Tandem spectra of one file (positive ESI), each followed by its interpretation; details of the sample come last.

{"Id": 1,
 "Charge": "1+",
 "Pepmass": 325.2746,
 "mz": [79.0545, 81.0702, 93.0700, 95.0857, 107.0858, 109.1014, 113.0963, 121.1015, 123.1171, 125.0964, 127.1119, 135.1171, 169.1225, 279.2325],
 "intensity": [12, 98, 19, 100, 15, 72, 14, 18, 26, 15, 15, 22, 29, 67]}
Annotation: Likely formula C20H36O3 ([M+H]+, ion C20H37O3+). Class: Fatty Acyls. Eluted at 7.5 min.
Peak formulas, by exact mass: 79.0545 = C6H7+; 81.0702 = C6H9+; 93.0700 = C7H9+; 95.0857 = C7H11+; 107.0858 = C8H11+; 109.1014 = C8H13+; 113.0963 = C7H13O+; 121.1015 = C9H13+; 123.1171 = C9H15+; 127.1119 = C8H15O+; 135.1171 = C10H15+; 169.1225 = C10H17O2+; 279.2325 = C18H31O2+ (loss of C2H6O)

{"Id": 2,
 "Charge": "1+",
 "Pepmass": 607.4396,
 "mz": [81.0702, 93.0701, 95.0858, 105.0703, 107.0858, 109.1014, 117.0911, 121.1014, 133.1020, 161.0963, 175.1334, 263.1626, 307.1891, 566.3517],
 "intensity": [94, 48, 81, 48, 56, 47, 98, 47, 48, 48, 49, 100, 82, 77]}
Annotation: Tentative composition C39H59O5+. This scan alone may not settle the call. Eluted at 7.4 min.
Peak formulas, by exact mass: 81.0702 = C6H9+; 93.0701 = C7H9+; 95.0858 = C7H11+; 105.0703 = C8H9+; 107.0858 = C8H11+; 109.1014 = C8H13+; 117.0911 = C6H13O2+; 121.1014 = C9H13+; 133.1020 = C10H13+; 161.0963 = C11H13O+; 175.1334 = C9H19O3+

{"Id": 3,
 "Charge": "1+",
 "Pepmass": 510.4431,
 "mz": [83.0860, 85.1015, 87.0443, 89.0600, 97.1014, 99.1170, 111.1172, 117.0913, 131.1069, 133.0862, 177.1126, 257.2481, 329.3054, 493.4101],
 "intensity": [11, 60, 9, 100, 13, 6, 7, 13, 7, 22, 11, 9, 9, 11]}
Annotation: Low-mass fragments fit 133.0862 C6H13O3+, 131.1069 C7H15O2+, 117.0913 C6H13O2+, 111.1172 C8H15+, 99.1170 C7H15+, 97.1014 C7H13+, 89.0600 C4H9O2+, 87.0443 C4H7O2+, 85.1015 C6H13+, 83.0860 C6H11+. Commonly read as 133.0862 (polyethylene glycol unit), 89.0600 (polyethylene glycol unit), though other structures fit. No formula scored well. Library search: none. Eluted at 7.5 min.

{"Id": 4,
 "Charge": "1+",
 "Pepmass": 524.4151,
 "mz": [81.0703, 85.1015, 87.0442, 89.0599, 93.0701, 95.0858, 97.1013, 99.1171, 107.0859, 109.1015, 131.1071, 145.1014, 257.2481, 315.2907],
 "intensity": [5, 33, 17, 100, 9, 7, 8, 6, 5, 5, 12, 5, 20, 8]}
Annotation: Likely formula C27H54O8 ([M+NH4]+, ion C27H58NO8+). This scan alone may not settle the call. Eluted at 7.6 min.
Peak formulas, by exact mass: 81.0703 = C6H9+; 85.1015 = C6H13+; 87.0442 = C4H7O2+; 93.0701 = C7H9+; 95.0858 = C7H11+; 97.1013 = C7H13+; 99.1171 = C7H15+; 107.0859 = C8H11+; 109.1015 = C8H13+; 131.1071 = C7H15O2+; 145.1014 = C11H13+; 257.2481 = C16H33O2+; 315.2907 = C19H39O3+

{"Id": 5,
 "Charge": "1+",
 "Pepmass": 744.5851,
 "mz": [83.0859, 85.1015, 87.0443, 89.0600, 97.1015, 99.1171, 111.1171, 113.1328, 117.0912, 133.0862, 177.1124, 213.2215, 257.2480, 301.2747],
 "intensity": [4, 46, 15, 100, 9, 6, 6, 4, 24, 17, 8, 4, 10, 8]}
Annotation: [M+NH4]+ of C38H78O12; a weak lead is CCCCCCCCCCCCCCCCOCCOCCOCCOCCOCCOCCOCCOCCOCCOCCOCCO or something close to it. Class: Organooxygen compounds. Eluted at 7.4 min.
Peak formulas, by exact mass: 83.0859 = C6H11+; 85.1015 = C6H13+; 87.0443 = C4H7O2+; 89.0600 = C4H9O2+; 97.1015 = C7H13+; 99.1171 = C7H15+; 111.1171 = C8H15+; 117.0912 = C6H13O2+; 133.0862 = C6H13O3+; 177.1124 = C8H17O4+; 257.2480 = C16H33O2+; 301.2747 = C18H37O3+

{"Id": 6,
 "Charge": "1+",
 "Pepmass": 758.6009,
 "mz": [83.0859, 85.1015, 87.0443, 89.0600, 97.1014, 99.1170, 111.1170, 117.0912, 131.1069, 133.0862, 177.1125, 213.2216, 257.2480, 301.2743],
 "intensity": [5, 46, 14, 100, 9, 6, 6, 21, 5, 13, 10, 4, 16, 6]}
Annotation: [M+NH4]+ of C39H80O12; a weak lead is CCCCCCCCCCCCCCCCCOCCOCCOCCOCCOCCOCCOCCOCCOCCOCCOCCO or something close to it. Eluted at 7.7 min.
Peak formulas, by exact mass: 83.0859 = C6H11+; 85.1015 = C6H13+; 87.0443 = C4H7O2+; 89.0600 = C4H9O2+; 97.1014 = C7H13+; 99.1170 = C7H15+; 111.1170 = C8H15+; 117.0912 = C6H13O2+; 131.1069 = C7H15O2+; 133.0862 = C6H13O3+; 177.1125 = C8H17O4+; 213.2216 = C14H29O+; 257.2480 = C16H33O2+; 301.2743 = C18H37O3+

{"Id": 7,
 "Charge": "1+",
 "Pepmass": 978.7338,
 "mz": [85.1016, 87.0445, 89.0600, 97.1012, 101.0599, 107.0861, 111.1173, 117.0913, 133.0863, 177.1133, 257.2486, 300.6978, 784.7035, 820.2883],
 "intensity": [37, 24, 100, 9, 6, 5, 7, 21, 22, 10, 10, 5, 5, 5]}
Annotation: Likely formula C49H100O17 ([M+NH4]+, ion C49H104NO17+). Eluted at 7.4 min.
Peak formulas, by exact mass: 85.1016 = C6H13+; 87.0445 = C4H7O2+; 89.0600 = C4H9O2+; 97.1012 = C7H13+; 101.0599 = C5H9O2+; 107.0861 = C8H11+; 111.1173 = C8H15+; 117.0913 = C6H13O2+; 133.0863 = C6H13O3+; 177.1133 = C8H17O4+; 257.2486 = C16H33O2+; 784.7035 = C47H94NO7+

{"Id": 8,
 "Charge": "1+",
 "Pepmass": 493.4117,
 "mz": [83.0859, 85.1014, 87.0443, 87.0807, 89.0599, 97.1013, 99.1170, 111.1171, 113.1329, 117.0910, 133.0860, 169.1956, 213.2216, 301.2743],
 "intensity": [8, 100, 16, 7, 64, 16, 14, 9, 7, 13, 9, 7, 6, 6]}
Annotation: [M+H]+ of C27H56O7; a weak lead is CCCCCCCCCCCCCCCOCCOCCOCCOCCOCCOCCO or something close to it. Class: Organooxygen compounds. Eluted at 7.4 min.
Peak formulas, by exact mass: 83.0859 = C6H11+; 85.1014 = C6H13+; 87.0443 = C4H7O2+; 87.0807 = C5H11O+; 97.1013 = C7H13+; 99.1170 = C7H15+; 111.1171 = C8H15+; 113.1329 = C8H17+; 117.0910 = C6H13O2+; 169.1956 = C12H25+; 213.2216 = C14H29O+; 301.2743 = C18H37O3+

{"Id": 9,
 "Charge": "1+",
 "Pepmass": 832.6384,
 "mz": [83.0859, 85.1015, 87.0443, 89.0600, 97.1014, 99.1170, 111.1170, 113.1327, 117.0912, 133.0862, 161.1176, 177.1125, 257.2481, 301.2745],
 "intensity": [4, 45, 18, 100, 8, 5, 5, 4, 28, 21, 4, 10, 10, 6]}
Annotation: [M+NH4]+ of C42H86O14; a weak lead is CCCCCCCCCCCCCCCCOCCOCCOCCOCCOCCOCCOCCOCCOCCOCCOCCOCCOCCO or something close to it. Class: Organooxygen compounds. Eluted at 7.3 min.
Peak formulas, by exact mass: 85.1015 = C6H13+; 87.0443 = C4H7O2+; 89.0600 = C4H9O2+; 97.1014 = C7H13+; 99.1170 = C7H15+; 111.1170 = C8H15+; 117.0912 = C6H13O2+; 133.0862 = C6H13O3+; 161.1176 = C8H17O3+; 177.1125 = C8H17O4+; 257.2481 = C16H33O2+; 301.2745 = C18H37O3+

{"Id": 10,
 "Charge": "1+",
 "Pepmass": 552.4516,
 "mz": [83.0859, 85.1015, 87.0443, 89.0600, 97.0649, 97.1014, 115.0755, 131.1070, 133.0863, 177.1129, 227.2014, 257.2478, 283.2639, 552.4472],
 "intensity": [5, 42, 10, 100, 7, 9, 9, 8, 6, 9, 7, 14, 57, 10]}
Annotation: Low-mass fragments fit 133.0863 C6H13O3+, 131.1070 C7H15O2+, 115.0755 C6H11O2+, 97.1014 C7H13+, 97.0649 C6H9O+, 89.0600 C4H9O2+, 87.0443 C4H7O2+, 85.1015 C6H13+, 83.0859 C6H11+. Commonly read as 89.0600 (polyethylene glycol unit), though other structures fit. No formula scored well. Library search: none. Eluted at 7.5 min.

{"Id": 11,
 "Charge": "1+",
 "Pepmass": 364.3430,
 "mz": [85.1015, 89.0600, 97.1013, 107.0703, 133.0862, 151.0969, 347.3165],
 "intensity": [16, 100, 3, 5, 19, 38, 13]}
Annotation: [M+NH4]+ of C20H42O4; a weak lead is 2-[2-(2-tetradecoxyethoxy)ethoxy]ethanol, CCCCCCCCCCCCCCOCCOCCOCCO or something close to it. Class: Organooxygen compounds. Eluted at 7.3 min.
Structure candidates for C20H42O4 [M+NH4]+, most likely first: 2-[2-(2-tetradecoxyethoxy)ethoxy]ethanol, CCCCCCCCCCCCCCOCCOCCOCCO (0.61); none of these (0.39)
Peak formulas, by exact mass: 85.1015 = C6H13+; 107.0703 = C4H11O3+; 151.0969 = C6H15O4+; 347.3165 = C20H43O4+ (loss of NH3)

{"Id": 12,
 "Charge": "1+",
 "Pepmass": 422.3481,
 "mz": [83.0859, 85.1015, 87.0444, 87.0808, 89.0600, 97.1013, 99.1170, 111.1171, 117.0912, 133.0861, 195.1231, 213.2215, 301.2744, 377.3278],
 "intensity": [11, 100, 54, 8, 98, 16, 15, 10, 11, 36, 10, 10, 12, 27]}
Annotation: Likely formula C22H44O6 ([M+NH4]+, ion C22H48NO6+). This scan alone may not settle the call. Eluted at 7.5 min.
Structure candidates for C22H44O6 [M+NH4]+, most likely first: CCCCCCCCCCCCCOCCOCCOCCOCCOC=O (in silico) (0.10); none of these (0.90)
Peak formulas, by exact mass: 83.0859 = C6H11+; 85.1015 = C6H13+; 87.0444 = C4H7O2+; 87.0808 = C5H11O+; 97.1013 = C7H13+; 99.1170 = C7H15+; 111.1171 = C8H15+; 117.0912 = C6H13O2+; 195.1231 = C8H19O5+; 213.2215 = C14H29O+; 301.2744 = C18H37O3+; 377.3278 = C21H45O5+ (loss of CH3NO)

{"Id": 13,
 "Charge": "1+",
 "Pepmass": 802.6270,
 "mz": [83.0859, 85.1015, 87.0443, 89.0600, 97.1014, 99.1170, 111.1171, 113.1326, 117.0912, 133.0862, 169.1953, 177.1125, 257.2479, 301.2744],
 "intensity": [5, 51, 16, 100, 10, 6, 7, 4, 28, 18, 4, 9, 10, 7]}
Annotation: [M+NH4]+ of C41H84O13; a weak lead is CCCCCCCCCCCCCCCCCOCCOCCOCCOCCOCCOCCOCCOCCOCCOCCOCCOCCO or something close to it. Class: Organooxygen compounds. Eluted at 7.6 min.
Peak formulas, by exact mass: 83.0859 = C6H11+; 85.1015 = C6H13+; 87.0443 = C4H7O2+; 89.0600 = C4H9O2+; 97.1014 = C7H13+; 99.1170 = C7H15+; 111.1171 = C8H15+; 113.1326 = C8H17+; 117.0912 = C6H13O2+; 133.0862 = C6H13O3+; 169.1953 = C12H25+; 177.1125 = C8H17O4+; 257.2479 = C16H33O2+; 301.2744 = C18H37O3+

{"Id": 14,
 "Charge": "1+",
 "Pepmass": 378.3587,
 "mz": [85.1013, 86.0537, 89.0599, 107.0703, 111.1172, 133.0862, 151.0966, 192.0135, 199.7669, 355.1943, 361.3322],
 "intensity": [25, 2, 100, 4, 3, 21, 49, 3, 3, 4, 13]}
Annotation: [M+NH4]+ of C21H44O4; a weak lead is 2-[2-(2-pentadecoxyethoxy)ethoxy]ethanol, CCCCCCCCCCCCCCCOCCOCCOCCO or something close to it. Class: Organooxygen compounds. Eluted at 7.7 min.
Structure candidates for C21H44O4 [M+NH4]+, most likely first: 2-[2-(2-pentadecoxyethoxy)ethoxy]ethanol, CCCCCCCCCCCCCCCOCCOCCOCCO (0.66); none of these (0.34)
Peak formulas, by exact mass: 85.1013 = C6H13+; 107.0703 = C4H11O3+; 151.0966 = C6H15O4+; 361.3322 = C21H45O4+ (loss of NH3)

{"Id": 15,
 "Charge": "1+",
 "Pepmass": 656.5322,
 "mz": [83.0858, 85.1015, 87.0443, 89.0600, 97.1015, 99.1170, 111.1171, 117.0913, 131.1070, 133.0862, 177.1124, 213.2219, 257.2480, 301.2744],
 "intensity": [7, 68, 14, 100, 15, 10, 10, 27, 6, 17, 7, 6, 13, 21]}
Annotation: [M+NH4]+ of C34H70O10; a weak lead is CCCCCCCCCCCCCCCCOCCOCCOCCOCCOCCOCCOCCOCCOCCO or something close to it. Class: Organooxygen compounds. Eluted at 7.5 min.
Peak formulas, by exact mass: 83.0858 = C6H11+; 85.1015 = C6H13+; 87.0443 = C4H7O2+; 97.1015 = C7H13+; 99.1170 = C7H15+; 111.1171 = C8H15+; 117.0913 = C6H13O2+; 131.1070 = C7H15O2+; 213.2219 = C14H29O+; 257.2480 = C16H33O2+; 301.2744 = C18H37O3+

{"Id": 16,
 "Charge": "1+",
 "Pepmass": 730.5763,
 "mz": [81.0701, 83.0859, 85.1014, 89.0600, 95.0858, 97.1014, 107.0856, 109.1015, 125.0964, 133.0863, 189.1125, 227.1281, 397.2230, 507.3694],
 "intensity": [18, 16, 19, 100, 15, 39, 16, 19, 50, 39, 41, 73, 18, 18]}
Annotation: Low-mass fragments fit 133.0863 C6H13O3+, 109.1015 C8H13+, 107.0856 C8H11+, 97.1014 C7H13+, 95.0858 C7H11+, 89.0600 C4H9O2+, 85.1014 C6H13+, 83.0859 C6H11+, 81.0701 C6H9+. Commonly read as 133.0863 (polyethylene glycol unit), 89.0600 (polyethylene glycol unit), though other structures fit. No formula scored well. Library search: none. Eluted at 7.5 min.

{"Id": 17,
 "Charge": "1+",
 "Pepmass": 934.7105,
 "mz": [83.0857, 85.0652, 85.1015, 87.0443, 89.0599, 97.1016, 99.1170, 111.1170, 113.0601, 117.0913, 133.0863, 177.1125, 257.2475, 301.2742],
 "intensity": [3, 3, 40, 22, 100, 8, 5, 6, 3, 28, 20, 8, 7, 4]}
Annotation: Likely formula C47H96O16 ([M+NH4]+, ion C47H100NO16+). Eluted at 7.4 min.
Peak formulas, by exact mass: 85.1015 = C6H13+; 87.0443 = C4H7O2+; 89.0599 = C4H9O2+; 97.1016 = C7H13+; 99.1170 = C7H15+; 111.1170 = C8H15+; 117.0913 = C6H13O2+; 133.0863 = C6H13O3+; 177.1125 = C8H17O4+; 257.2475 = C16H33O2+; 301.2742 = C18H37O3+

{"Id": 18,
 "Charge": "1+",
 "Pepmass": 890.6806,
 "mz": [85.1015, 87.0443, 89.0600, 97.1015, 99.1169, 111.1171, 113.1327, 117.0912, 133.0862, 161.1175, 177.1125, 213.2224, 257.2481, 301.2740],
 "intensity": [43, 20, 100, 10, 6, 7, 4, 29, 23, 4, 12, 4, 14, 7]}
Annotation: [M+NH4]+ of C45H92O15; a weak lead is CCCCCCCCCCCCCCCCCOCCOCCOCCOCCOCCOCCOCCOCCOCCOCCOCCOCCOCCOCCO or something close to it. Class: Organooxygen compounds. Eluted at 7.5 min.
Peak formulas, by exact mass: 85.1015 = C6H13+; 87.0443 = C4H7O2+; 89.0600 = C4H9O2+; 97.1015 = C7H13+; 99.1169 = C7H15+; 111.1171 = C8H15+; 117.0912 = C6H13O2+; 133.0862 = C6H13O3+; 161.1175 = C8H17O3+; 177.1125 = C8H17O4+; 257.2481 = C16H33O2+; 301.2740 = C18H37O3+

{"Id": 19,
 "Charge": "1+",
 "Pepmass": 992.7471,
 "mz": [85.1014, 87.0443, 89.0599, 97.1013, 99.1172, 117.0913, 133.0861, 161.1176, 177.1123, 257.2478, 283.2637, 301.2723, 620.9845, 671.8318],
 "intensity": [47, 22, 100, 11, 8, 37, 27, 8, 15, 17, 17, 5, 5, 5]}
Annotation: Likely formula C50H102O17 ([M+NH4]+, ion C50H106NO17+). Eluted at 7.7 min.
Structure candidates for C50H102O17 [M+NH4]+, most likely first: CCCCCCCCCCCCCCCCCCOCCOCCOCCOCCOCCOCCOCCOCCOCCOCCOCCOCCOCCOCCOCCOCCO (0.52); CC(C)CCCCCCCCCCCCCCCOCCOCCOCCOCCOCCOCCOCCOCCOCCOCCOCCOCCOCCOCCOCCOCCO (0.04); none of these (0.44)
Peak formulas, by exact mass: 85.1014 = C6H13+; 87.0443 = C4H7O2+; 89.0599 = C4H9O2+; 97.1013 = C7H13+; 99.1172 = C7H15+; 117.0913 = C6H13O2+; 133.0861 = C6H13O3+; 161.1176 = C8H17O3+; 177.1123 = C8H17O4+; 257.2478 = C16H33O2+; 283.2637 = C18H35O2+

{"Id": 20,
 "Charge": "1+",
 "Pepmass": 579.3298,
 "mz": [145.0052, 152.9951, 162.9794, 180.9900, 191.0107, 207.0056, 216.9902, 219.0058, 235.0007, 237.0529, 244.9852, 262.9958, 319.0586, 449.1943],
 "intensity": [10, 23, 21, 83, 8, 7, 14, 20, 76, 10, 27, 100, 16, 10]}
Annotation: Likely formula C28H51O10P ([M+H]+, ion C28H52O10P+). Eluted at 7.4 min.
Structure candidates for C28H51O10P [M+H]+, most likely first: CCCCOC(=O)CC(C(=O)OCCCC)P(=O)(OCCCC)C(CC(=O)OCCCC)C(=O)OCCCC (in silico) (0.18); none of these (0.82)
Peak formulas, by exact mass: 145.0052 = C5H6O3P+; 152.9951 = C3H6O5P+; 162.9794 = C4H4O5P+; 180.9900 = C4H6O6P+; 191.0107 = C6H8O5P+; 207.0056 = C6H8O6P+; 216.9902 = C7H6O6P+; 219.0058 = C7H8O6P+; 235.0007 = C7H8O7P+; 237.0529 = C8H14O6P+; 244.9852 = C8H6O7P+; 262.9958 = C8H8O8P+; 449.1943 = C20H34O9P+

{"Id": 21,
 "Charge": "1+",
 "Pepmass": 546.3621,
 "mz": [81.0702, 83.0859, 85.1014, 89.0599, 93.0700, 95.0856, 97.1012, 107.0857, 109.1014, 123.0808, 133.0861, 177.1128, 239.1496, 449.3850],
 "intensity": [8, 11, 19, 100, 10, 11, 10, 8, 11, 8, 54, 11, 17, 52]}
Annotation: Low-mass fragments fit 133.0861 C6H13O3+, 109.1014 C8H13+, 107.0857 C8H11+, 97.1012 C7H13+, 95.0856 C7H11+, 93.0700 C7H9+, 89.0599 C4H9O2+, 85.1014 C6H13+, 83.0859 C6H11+, 81.0702 C6H9+. Commonly read as 133.0861 (polyethylene glycol unit), 89.0599 (polyethylene glycol unit), though other structures fit. Tentative formulas, best first: C26H53NNaO9+ 0.15. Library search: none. Eluted at 7.4 min.

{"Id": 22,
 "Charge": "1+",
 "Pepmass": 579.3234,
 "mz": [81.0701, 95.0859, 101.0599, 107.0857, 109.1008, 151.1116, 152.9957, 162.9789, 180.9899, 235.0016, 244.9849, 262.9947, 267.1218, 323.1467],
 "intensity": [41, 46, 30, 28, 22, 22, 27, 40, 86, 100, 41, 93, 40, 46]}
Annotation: Low-mass fragments fit 109.1008 C8H13+, 107.0857 C8H11+, 101.0599 C5H9O2+, 95.0859 C7H11+, 81.0701 C6H9+. No formula scored well. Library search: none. Eluted at 7.5 min.

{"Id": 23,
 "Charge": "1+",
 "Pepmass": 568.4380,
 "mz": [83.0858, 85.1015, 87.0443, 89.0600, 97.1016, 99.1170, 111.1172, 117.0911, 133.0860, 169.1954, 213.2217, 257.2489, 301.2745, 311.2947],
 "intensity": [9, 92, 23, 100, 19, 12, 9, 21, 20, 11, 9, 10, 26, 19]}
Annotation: Low-mass fragments fit 169.1954 C12H25+, 133.0860 C6H13O3+, 117.0911 C6H13O2+, 111.1172 C8H15+, 99.1170 C7H15+, 97.1016 C7H13+, 89.0600 C4H9O2+, 87.0443 C4H7O2+, 85.1015 C6H13+, 83.0858 C6H11+. Commonly read as 133.0860 (polyethylene glycol unit), 89.0600 (polyethylene glycol unit), though other structures fit. No formula scored well. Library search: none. Eluted at 7.6 min.

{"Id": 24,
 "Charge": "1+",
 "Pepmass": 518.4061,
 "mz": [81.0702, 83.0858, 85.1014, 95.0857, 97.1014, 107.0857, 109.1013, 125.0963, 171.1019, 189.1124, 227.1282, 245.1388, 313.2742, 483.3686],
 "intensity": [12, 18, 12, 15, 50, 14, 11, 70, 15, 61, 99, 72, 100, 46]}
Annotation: Tentative composition C28H56NO7+. Eluted at 7.7 min.
Peak formulas, by exact mass: 81.0702 = C6H9+; 83.0858 = C6H11+; 85.1014 = C6H13+; 95.0857 = C7H11+; 97.1014 = C7H13+; 107.0857 = C8H11+; 109.1013 = C8H13+; 171.1019 = C9H15O3+; 189.1124 = C9H17O4+; 227.1282 = C12H19O4+; 245.1388 = C12H21O5+; 313.2742 = C19H37O3+; 483.3686 = C28H51O6+ (loss of H2O + NH3)

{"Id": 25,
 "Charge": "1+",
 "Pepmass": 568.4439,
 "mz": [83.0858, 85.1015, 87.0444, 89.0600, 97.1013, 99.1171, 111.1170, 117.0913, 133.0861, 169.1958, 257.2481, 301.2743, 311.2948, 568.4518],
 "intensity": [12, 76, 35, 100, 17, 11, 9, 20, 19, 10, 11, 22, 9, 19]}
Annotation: [M+NH4]+ of C29H58O9; a weak lead is CCCCCCCCCCCCCCCOCCOCCOCCOCCOCCOCCOCC(=O)O or something close to it. Class: Carboxylic acids and derivatives. This scan alone may not settle the call. Eluted at 7.5 min.
Structure candidates for C29H58O9 [M+NH4]+, most likely first: CCCCCCCCCCCCCCCOCCOCCOCCOCCOCCOCCOCC(=O)O (0.61); none of these (0.39)
Peak formulas, by exact mass: 83.0858 = C6H11+; 85.1015 = C6H13+; 87.0444 = C4H7O2+; 89.0600 = C4H9O2+; 97.1013 = C7H13+; 99.1171 = C7H15+; 111.1170 = C8H15+; 117.0913 = C6H13O2+; 133.0861 = C6H13O3+; 169.1958 = C12H25+; 257.2481 = C16H33O2+; 301.2743 = C18H37O3+; 311.2948 = C20H39O2+

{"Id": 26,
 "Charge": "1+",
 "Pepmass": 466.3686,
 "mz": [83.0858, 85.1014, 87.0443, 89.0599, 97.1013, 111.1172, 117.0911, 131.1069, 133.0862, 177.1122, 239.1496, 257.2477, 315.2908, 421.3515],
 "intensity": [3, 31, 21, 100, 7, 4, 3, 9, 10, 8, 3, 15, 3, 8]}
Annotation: Low-mass fragments fit 133.0862 C6H13O3+, 131.1069 C7H15O2+, 97.1013 C7H13+, 89.0599 C4H9O2+, 87.0443 C4H7O2+, 85.1014 C6H13+. Commonly read as 89.0599 (polyethylene glycol unit), though other structures fit. No formula scored well. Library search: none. Eluted at 7.4 min.

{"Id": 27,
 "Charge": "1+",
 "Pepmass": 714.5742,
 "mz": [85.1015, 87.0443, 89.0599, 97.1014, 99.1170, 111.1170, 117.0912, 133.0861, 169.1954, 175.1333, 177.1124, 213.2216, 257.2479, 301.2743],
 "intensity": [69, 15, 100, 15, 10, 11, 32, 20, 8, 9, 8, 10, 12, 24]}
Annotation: [M+NH4]+ of C37H76O11; a weak lead is CCCCCCCCCCCCCCCCCOCCOCCOCCOCCOCCOCCOCCOCCOCCOCCO or something close to it. Class: Organooxygen compounds. Eluted at 7.7 min.
Peak formulas, by exact mass: 85.1015 = C6H13+; 87.0443 = C4H7O2+; 97.1014 = C7H13+; 99.1170 = C7H15+; 111.1170 = C8H15+; 117.0912 = C6H13O2+; 169.1954 = C12H25+; 175.1333 = C9H19O3+; 213.2216 = C14H29O+; 257.2479 = C16H33O2+; 301.2743 = C18H37O3+

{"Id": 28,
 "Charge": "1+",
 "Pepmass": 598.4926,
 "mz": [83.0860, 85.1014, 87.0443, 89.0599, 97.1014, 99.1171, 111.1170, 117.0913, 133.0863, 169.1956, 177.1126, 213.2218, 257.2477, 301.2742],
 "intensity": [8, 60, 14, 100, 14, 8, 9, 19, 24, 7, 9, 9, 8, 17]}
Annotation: Likely formula C31H64O9 ([M+NH4]+, ion C31H68NO9+). This scan alone may not settle the call. Eluted at 7.4 min.
Peak formulas, by exact mass: 83.0860 = C6H11+; 85.1014 = C6H13+; 87.0443 = C4H7O2+; 97.1014 = C7H13+; 99.1171 = C7H15+; 111.1170 = C8H15+; 117.0913 = C6H13O2+; 169.1956 = C12H25+; 213.2218 = C14H29O+; 257.2477 = C16H33O2+; 301.2742 = C18H37O3+

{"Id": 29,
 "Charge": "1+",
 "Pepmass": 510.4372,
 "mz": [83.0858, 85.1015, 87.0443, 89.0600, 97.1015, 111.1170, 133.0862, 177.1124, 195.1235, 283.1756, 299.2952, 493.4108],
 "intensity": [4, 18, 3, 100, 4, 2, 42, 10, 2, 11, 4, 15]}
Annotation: [M+NH4]+ of C27H56O7; a weak lead is CCCCCCCCCCCCCCCOCCOCCOCCOCCOCCOCCO or something close to it. Class: Organooxygen compounds. Eluted at 7.6 min.
Structure candidates for C27H56O7 [M+NH4]+, most likely first: CCCCCCCCCCCCCCCOCCOCCOCCOCCOCCOCCO (0.51); none of these (0.49)
Peak formulas, by exact mass: 85.1015 = C6H13+; 97.1015 = C7H13+; 283.1756 = C12H27O7+; 493.4108 = C27H57O7+ (loss of NH3)

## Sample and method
Species named by the depositors: Homo sapiens
Acquired on: Q Exactive
Sample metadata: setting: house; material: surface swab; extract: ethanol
Project: Homechem LCMS data
Keywords: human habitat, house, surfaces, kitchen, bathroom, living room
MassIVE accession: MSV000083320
